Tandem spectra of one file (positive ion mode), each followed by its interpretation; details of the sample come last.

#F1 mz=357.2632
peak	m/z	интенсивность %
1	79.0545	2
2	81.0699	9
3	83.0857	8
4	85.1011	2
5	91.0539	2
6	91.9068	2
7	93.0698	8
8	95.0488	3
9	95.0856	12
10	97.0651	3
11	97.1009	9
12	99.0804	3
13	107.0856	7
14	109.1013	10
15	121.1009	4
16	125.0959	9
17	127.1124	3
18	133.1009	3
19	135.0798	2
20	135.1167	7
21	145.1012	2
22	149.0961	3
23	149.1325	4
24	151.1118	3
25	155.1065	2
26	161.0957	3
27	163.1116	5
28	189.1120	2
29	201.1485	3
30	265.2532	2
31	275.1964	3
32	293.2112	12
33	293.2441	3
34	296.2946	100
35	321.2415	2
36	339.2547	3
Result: Likely formula C20H36O5 ([M+H]+, ion C20H37O5+). Much of the strong signal is not assigned to this ion. Retention time: 6.0 min.

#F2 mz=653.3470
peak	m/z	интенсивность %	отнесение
1	82.9530	1
2	83.0859	2	C6H11+
3	93.0697	2	C7H9+
4	97.1010	6	C7H13+
5	107.0853	4	C8H11+
6	109.1013	2	C8H13+
7	125.0961	10
8	153.0907	2	C9H13O2+
9	189.1115	3	C9H17O4+
10	201.1262	2
11	211.0937	11	C9H16NaO4+
12	227.1267	10	C12H19O4+
13	239.1252	18	C11H20NaO4+
14	437.2134	12	C21H34NaO8+
15	465.2455	20	C23H38NaO8+
16	492.0338	1
17	653.3491	100	C32H54NaO12+ (precursor)
Result: Tentative composition C32H54NaO12+. Estimated probability 0.72. Retention time: 6.0 min.
Chance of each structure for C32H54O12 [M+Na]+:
0.11 CCOC(=O)CCCCCCCC(=O)OCC(COC(=O)CCCCCCCC(=O)O)OC(=O)CCCCCCCC(=O)O (in silico)
0.89 not listed

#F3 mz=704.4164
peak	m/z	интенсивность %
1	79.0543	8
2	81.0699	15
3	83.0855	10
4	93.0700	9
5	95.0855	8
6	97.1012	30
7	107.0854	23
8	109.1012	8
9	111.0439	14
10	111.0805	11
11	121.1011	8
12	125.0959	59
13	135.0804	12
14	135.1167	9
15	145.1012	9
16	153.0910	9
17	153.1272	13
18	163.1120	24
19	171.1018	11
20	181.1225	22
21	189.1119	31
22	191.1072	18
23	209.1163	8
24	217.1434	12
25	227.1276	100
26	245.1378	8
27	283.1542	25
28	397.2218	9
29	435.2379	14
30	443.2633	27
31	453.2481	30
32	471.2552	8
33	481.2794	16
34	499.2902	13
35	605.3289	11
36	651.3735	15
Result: Fragments with one fitting formula: 171.1018 C9H15O3+, 163.1120 C11H15O+, 153.1272 C10H17O+, 145.1012 C11H13+, 135.1167 C10H15+, 121.1011 C9H13+, 111.0805 C7H11O+, 111.0439 C6H7O2+, 109.1012 C8H13+, 107.0854 C8H11+, 97.1012 C7H13+, 95.0855 C7H11+, 93.0700 C7H9+, 83.0855 C6H11+, 81.0699 C6H9+, 79.0543 C6H7+. Formula candidates: C42H58NO8+, score 0.32. Retention time: 6.0 min.

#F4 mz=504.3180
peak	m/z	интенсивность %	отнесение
1	83.0856	4
2	85.1012	20	C6H13+
3	87.0438	2
4	89.0597	100	C4H9O2+
5	97.1014	5	C7H13+
6	99.1165	2
7	111.1165	2
8	113.1322	2
9	117.0907	2
10	133.0858	51	C6H13O3+
11	151.0961	4
12	177.1118	10	C8H17O4+
13	195.1227	3
14	213.1126	3
15	239.1485	18	C10H23O6+
16	257.2476	4
17	301.2733	2
18	407.3363	78	C22H47O6+ (loss of H3NO3S)
19	424.3645	3
20	469.3162	2
Result: [M+NH4]+ of C22H46O9S; probably C12-alkyl-5-ethoxy-sulfate, CCCCCCCCCCCCOCCOCCOCCOCCOCCOS(=O)(=O)O or a near isomer. Class: Organic sulfuric acids and derivatives. Estimated probability 0.74. Retention time: 6.0 min.
Chance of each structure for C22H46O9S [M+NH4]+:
0.74 C12-alkyl-5-ethoxy-sulfate, CCCCCCCCCCCCOCCOCCOCCOCCOCCOS(=O)(=O)O
0.26 not listed

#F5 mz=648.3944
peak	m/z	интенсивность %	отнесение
1	81.0699	10	C6H9+
2	83.0492	10	C5H7O+
3	83.0856	17	C6H11+
4	93.0697	12	C7H9+
5	95.0855	10	C7H11+
6	97.1012	39	C7H13+
7	107.0854	22	C8H11+
8	109.1011	10	C8H13+
9	111.0805	10	C7H11O+
10	121.1010	9	C9H13+
11	125.0960	71
12	133.1009	8	C10H13+
13	135.0804	16
14	139.0751	7	C8H11O2+
15	139.1116	15	C9H15O+
16	143.1062	8	C8H15O2+
17	149.0958	6	C10H13O+
18	153.0902	21	C9H13O2+
19	171.1015	13	C9H15O3+
20	175.0965	12	C8H15O4+
21	189.1120	42	C9H17O4+
22	213.1120	18	C11H17O4+
23	217.1427	17	C11H21O4+
24	227.1277	100	C12H19O4+
25	241.1423	7	C13H21O4+
26	245.1391	10	C12H21O5+
27	273.1694	8	C14H25O5+
28	383.2056	14	C20H31O7+
29	397.2224	34	C21H33O7+
30	401.2159	12	C20H33O8+
31	415.2328	19	C21H35O8+
32	443.2648	47	C23H39O8+
33	457.2766	9
34	487.2505	8
35	567.3127	8
36	613.3543	36
Result: Likely formula C32H54O12 ([M+NH4]+, ion C32H58NO12+). Estimated probability 0.89. Retention time: 6.0 min.

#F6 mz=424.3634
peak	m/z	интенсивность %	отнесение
1	85.1013	19	C6H13+
2	89.0597	100
3	97.1011	4
4	99.1169	2
5	107.0703	3
6	133.0858	44
7	151.0964	3
8	177.1119	8
9	195.1231	2
10	239.1493	16	C10H23O6+
11	257.2476	4
12	407.3364	28	C22H47O6+ (loss of NH3)
Result: [M+NH4]+ of C22H46O6; probably Laureth-5, CCCCCCCCCCCCOCCOCCOCCOCCOCCO or a near isomer. Class: Organooxygen compounds. Estimated probability 0.82. Retention time: 6.0 min.
Chance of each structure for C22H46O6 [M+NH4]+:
0.82 Laureth-5, CCCCCCCCCCCCOCCOCCOCCOCCOCCO
0.18 not listed

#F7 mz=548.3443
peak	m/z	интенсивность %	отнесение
1	81.0697	3
2	83.0857	5	C6H11+
3	85.1013	18	C6H13+
4	87.0439	3
5	89.0597	100	C4H9O2+
6	91.9016	2
7	95.0853	3
8	97.1012	4	C7H13+
9	99.1166	4
10	105.0335	14	C7H5O+
11	107.0701	3
12	109.1011	3
13	111.1170	4
14	117.0909	3
15	125.0960	5
16	133.0858	51	C6H13O3+
17	149.0595	10	C9H9O2+
18	163.0752	20	C10H11O2+
19	165.0921	2
20	177.1120	16	C8H17O4+
21	217.1427	3
22	221.1389	3
23	227.1271	3
24	230.8470	2
25	257.2474	8	C16H33O2+
26	283.1746	15	C12H27O7+
27	301.2738	6	C18H37O3+
28	363.3127	2
29	451.3625	70	C24H51O7+ (loss of H3NO3S)
30	458.1140	2
31	468.3921	10
32	494.0802	2
Result: Tentatively CCCCCCCCCCCCOCCOCCOCCOCCOCCOCCOS(=O)(=O)O or a related isomer (C24H50O10S, [M+NH4]+). Class: Organic sulfuric acids and derivatives. Estimated probability 0.58. Retention time: 6.0 min.
Chance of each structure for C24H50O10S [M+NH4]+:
0.58 CCCCCCCCCCCCOCCOCCOCCOCCOCCOCCOS(=O)(=O)O
0.42 not listed

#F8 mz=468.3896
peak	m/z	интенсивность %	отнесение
1	83.0856	2
2	85.1012	16	C6H13+
3	89.0597	100
4	95.0855	2
5	97.1012	3
6	99.1169	3
7	117.0907	2
8	133.0858	42
9	177.1120	13
10	195.1214	2
11	257.2463	5	C16H33O2+
12	283.1748	10	C12H27O7+
13	301.2732	3
14	451.3622	22	C24H51O7+ (loss of NH3)
Result: Likely formula C24H50O7 ([M+NH4]+, ion C24H54NO7+). Class: Organooxygen compounds. Estimated probability 0.81. Retention time: 6.1 min.
Chance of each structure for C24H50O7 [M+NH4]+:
0.38 Hexaethylene glycol monododecyl ether, CCCCCCCCCCCCOCCOCCOCCOCCOCCOCCO
0.05 CCCCCCCCCCC(C)OCCOCCOCCOCCOCCOCCO (in silico)
0.57 not listed

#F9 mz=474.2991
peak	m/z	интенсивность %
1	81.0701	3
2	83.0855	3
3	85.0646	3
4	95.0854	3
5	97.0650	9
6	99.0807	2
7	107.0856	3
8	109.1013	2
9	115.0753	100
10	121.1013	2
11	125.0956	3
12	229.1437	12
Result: Fragments with one fitting formula: 115.0753 C6H11O2+, 97.0650 C6H9O+. Retention time: 6.1 min.

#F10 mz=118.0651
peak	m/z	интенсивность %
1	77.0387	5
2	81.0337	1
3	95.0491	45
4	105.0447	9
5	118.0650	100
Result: Tentative composition C8H8N+. Retention time: 6.1 min.

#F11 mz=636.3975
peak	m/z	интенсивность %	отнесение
1	83.0855	8	C6H11+
2	85.1012	16	C6H13+
3	89.0596	100	C4H9O2+
4	107.0855	6	C8H11+
5	125.0961	6
6	133.0858	50	C6H13O3+
7	177.1117	16	C8H17O4+
8	187.9451	6
9	280.3053	5
10	329.8054	5
11	371.2307	8
12	441.7344	5
13	539.4138	44	C28H59O9+ (loss of H3NO3S)
14	556.4402	21
Result: [M+NH4]+ of C28H58O12S; probably CCCCCCCCCCCCOCCOCCOCCOCCOCCOCCOCCOCCOS(=O)(=O)O or a near isomer. Class: Organic sulfuric acids and derivatives. Estimated probability 0.70. Retention time: 6.1 min.
Chance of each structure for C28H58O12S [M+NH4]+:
0.70 CCCCCCCCCCCCOCCOCCOCCOCCOCCOCCOCCOCCOS(=O)(=O)O
0.30 not listed

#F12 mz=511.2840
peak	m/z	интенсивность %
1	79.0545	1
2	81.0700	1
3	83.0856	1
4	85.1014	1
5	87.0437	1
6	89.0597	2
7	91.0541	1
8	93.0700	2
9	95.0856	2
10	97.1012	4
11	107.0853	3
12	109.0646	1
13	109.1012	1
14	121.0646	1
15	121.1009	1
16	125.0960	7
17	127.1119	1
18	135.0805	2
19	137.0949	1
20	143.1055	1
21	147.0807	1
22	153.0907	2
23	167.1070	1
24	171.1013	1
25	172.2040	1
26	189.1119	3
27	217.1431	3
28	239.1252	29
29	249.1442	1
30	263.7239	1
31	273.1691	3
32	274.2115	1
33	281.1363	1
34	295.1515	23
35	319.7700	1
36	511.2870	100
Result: Fragments with one fitting formula: 107.0853 C8H11+, 97.1012 C7H13+, 95.0856 C7H11+, 93.0700 C7H9+, 89.0597 C4H9O2+. Retention time: 6.1 min.

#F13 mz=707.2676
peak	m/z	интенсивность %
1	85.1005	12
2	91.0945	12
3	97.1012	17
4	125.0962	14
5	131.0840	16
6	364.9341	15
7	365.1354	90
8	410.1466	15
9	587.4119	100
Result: Fragments with one fitting formula: 97.1012 C7H13+, 85.1005 C6H13+. Retention time: 6.2 min.

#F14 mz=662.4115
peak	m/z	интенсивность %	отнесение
1	79.0543	10	C6H7+
2	81.0700	13	C6H9+
3	83.0857	15	C6H11+
4	93.0699	17	C7H9+
5	95.0854	11	C7H11+
6	97.0650	9	C6H9O+
7	97.1011	56	C7H13+
8	107.0856	23	C8H11+
9	109.1012	6	C8H13+
10	119.0854	8	C9H11+
11	121.1010	25	C9H13+
12	125.0961	74
13	131.0856	6	C10H11+
14	135.0805	17
15	139.1116	39	C9H15O+
16	149.0966	9	C10H13O+
17	153.0911	21	C9H13O2+
18	163.1106	5
19	171.1013	14	C9H15O3+
20	189.1118	55	C9H17O4+
21	203.1275	32	C10H19O4+
22	217.1436	19	C11H21O4+
23	227.1278	100	C12H19O4+
24	231.1590	8	C12H23O4+
25	241.1430	44	C13H21O4+
26	259.1537	9	C13H23O5+
27	397.2227	26	C21H33O7+
28	411.2357	52	C22H35O7+
29	415.2306	8	C21H35O8+
30	429.2474	29	C22H37O8+
31	443.2643	23	C23H39O8+
32	454.4389	5
33	457.2792	35	C24H41O8+
34	563.3177	7
35	581.3320	14	C31H49O10+ (loss of C2H11NO2)
36	627.3714	49	C33H55O11+ (loss of H2O + NH3)
Result: Tentative composition C33H60NO12+. Retention time: 6.2 min.

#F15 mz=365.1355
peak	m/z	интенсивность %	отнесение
1	81.0700	4	C6H9+
2	83.0854	3	C6H11+
3	93.0698	6	C7H9+
4	95.0852	5	C7H11+
5	105.0695	4	C8H9+
6	107.0489	14	C7H7O+
7	107.0854	5	C8H11+
8	109.0647	5	C7H9O+
9	109.1006	4	C8H13+
10	111.0802	6	C7H11O+
11	119.0854	3	C9H11+
12	121.0639	3	C8H9O+
13	121.1009	4	C9H13+
14	123.0806	2	C8H11O+
15	125.0594	3	C7H9O2+
16	131.0848	2	C10H11+
17	133.0643	3	C9H9O+
18	133.1009	3	C10H13+
19	135.0800	4
20	135.1165	3	C10H15+
21	143.0862	3	C11H11+
22	149.0948	3
23	161.0959	8	C11H13O+
24	163.1113	16	C11H15O+
25	171.1173	3	C13H15+
26	175.1114	3	C12H15O+
27	179.1071	3	C11H15O2+
28	189.1271	4	C13H17O+
29	243.1007	3	C15H15O3+
30	245.1902	5
31	255.1714	3
32	273.1849	14
33	285.9391	3
34	319.1909	4
35	319.2268	4
36	365.1356	100	C20H22NaO5+ (precursor)
Result: Likely formula C20H22O5 ([M+Na]+, ion C20H22NaO5+). Estimated probability 0.83. Retention time: 6.2 min.

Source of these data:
Species named by the depositors: Homo sapiens
Mass spectrometer: Q Exactive
Study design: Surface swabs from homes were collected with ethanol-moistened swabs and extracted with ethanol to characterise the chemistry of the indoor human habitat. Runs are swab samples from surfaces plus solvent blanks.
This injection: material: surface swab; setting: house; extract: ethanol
Title: Homechem LCMS data
